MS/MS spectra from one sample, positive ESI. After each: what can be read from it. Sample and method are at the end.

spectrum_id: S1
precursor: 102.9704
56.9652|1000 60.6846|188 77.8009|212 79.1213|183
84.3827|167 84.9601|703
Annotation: Likely inorganic or metal-containing ion. It comes off at 172 s. CE 35.

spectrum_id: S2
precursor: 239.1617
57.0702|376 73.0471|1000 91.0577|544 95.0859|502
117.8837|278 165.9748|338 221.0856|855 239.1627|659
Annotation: Likely siloxane background ion. The spectrum may be mixed. It comes off at 172 s. CE 35.

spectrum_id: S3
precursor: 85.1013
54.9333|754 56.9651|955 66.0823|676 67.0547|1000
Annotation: The ion is C6H13+. This scan alone may not settle the call. Some main peaks are unassigned, so the spectrum may be mixed. The spectrum may be mixed. It comes off at 170 s. CE 35.

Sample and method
Sample origin: Vibrio cholerae
Acquired on: Thermo Fusion Orbitrap
Material: bacterial cells
Genotype: wild type
Strain: N16961 background
Method: rp pos
Sample: sample source: Bacterial origin
Project: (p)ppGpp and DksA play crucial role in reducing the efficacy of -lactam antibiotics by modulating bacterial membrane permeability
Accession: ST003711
